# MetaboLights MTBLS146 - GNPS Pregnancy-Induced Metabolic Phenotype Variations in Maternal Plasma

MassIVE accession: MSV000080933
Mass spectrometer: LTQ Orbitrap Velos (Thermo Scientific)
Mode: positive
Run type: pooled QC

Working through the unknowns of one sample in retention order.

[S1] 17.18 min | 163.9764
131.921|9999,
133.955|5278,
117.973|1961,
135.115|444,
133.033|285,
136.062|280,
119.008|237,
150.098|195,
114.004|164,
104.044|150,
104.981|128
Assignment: Likely inorganic or metal-containing ion. This scan alone may not settle the call.

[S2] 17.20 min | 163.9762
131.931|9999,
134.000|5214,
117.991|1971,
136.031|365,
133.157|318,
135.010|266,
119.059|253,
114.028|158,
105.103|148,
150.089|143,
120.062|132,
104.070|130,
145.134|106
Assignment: Likely inorganic or metal-containing ion. This scan alone may not settle the call.

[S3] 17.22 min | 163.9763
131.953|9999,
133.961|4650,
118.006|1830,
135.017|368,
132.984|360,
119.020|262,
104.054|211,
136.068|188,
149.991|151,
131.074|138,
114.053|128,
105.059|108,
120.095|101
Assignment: Likely inorganic or metal-containing ion. This scan alone may not settle the call.

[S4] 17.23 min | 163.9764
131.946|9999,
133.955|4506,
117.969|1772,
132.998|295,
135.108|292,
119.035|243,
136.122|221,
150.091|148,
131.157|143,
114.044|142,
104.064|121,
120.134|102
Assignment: Likely inorganic or metal-containing ion. This scan alone may not settle the call.

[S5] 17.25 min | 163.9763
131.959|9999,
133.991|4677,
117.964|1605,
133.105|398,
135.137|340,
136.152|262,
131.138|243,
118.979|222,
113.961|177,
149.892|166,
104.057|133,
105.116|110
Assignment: Likely inorganic or metal-containing ion. This scan alone may not settle the call.

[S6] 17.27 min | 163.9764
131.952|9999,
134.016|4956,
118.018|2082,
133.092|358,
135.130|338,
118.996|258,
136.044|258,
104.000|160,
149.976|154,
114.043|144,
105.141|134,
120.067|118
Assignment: Likely inorganic or metal-containing ion. This scan alone may not settle the call.

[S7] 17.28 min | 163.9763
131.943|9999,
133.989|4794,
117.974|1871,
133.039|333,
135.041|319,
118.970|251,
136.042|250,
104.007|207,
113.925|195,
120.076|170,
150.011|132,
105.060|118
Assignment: Likely inorganic or metal-containing ion. This scan alone may not settle the call.

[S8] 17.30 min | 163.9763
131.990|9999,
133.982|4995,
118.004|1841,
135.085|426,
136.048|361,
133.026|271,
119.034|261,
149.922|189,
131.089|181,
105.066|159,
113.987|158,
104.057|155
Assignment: Likely inorganic or metal-containing ion. This scan alone may not settle the call.

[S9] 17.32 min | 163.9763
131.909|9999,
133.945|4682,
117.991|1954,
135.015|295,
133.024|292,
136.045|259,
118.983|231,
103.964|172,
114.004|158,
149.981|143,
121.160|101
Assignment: Likely inorganic or metal-containing ion. This scan alone may not settle the call.

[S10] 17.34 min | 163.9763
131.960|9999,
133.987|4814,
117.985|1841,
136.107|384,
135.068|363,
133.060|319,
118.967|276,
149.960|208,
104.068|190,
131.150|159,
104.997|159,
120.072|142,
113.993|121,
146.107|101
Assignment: Probably not a sample metabolite as such: iron adduct ion, FeC3H8O4+. This scan alone may not settle the call.

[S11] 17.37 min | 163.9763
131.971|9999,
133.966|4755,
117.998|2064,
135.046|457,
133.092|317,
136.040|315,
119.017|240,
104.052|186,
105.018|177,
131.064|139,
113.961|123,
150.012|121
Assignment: Likely inorganic or metal-containing ion. This scan alone may not settle the call.

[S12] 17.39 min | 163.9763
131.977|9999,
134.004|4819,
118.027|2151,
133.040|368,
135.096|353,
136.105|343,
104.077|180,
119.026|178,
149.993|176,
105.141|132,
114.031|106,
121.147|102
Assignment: Likely inorganic or metal-containing ion. This scan alone may not settle the call.

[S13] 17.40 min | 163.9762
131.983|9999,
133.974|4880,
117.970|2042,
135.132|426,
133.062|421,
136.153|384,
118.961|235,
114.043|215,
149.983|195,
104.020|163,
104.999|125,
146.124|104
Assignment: Likely inorganic or metal-containing ion. This scan alone may not settle the call.

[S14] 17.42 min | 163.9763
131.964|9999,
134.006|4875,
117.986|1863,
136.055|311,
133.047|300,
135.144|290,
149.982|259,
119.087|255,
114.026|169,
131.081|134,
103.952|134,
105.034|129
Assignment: Probably not a sample metabolite as such: iron adduct ion, FeC3H8O4+. This scan alone may not settle the call.

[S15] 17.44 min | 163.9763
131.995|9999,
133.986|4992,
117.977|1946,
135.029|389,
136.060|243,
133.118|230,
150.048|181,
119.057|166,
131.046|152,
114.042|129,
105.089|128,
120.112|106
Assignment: Probably not a sample metabolite as such: iron adduct ion, FeC3H8O4+. This scan alone may not settle the call.

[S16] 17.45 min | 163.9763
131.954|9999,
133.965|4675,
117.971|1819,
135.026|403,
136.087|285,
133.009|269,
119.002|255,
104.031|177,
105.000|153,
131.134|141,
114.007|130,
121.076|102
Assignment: Likely inorganic or metal-containing ion.

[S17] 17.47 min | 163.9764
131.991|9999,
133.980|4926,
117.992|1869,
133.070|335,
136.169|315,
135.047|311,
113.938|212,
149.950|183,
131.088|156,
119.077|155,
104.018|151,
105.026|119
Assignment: Likely inorganic or metal-containing ion. This scan alone may not settle the call.

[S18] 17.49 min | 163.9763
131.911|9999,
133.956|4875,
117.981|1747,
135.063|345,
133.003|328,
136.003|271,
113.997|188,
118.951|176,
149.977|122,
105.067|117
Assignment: Likely inorganic or metal-containing ion. This scan alone may not settle the call.

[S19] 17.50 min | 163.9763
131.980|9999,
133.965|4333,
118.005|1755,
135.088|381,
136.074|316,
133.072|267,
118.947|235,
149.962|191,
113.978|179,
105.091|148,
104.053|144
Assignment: Likely inorganic or metal-containing ion. This scan alone may not settle the call.

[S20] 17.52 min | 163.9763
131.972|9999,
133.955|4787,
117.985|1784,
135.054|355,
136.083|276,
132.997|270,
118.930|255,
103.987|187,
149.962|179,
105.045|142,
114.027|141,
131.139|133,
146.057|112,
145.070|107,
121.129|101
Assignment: Likely inorganic or metal-containing ion.

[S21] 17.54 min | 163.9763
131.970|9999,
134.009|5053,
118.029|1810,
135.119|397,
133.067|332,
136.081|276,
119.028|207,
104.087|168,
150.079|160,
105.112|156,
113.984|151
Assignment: Likely inorganic or metal-containing ion. This scan alone may not settle the call.

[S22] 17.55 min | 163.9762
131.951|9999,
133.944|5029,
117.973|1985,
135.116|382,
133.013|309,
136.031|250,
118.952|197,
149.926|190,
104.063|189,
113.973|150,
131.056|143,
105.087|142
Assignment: Likely inorganic or metal-containing ion. This scan alone may not settle the call.
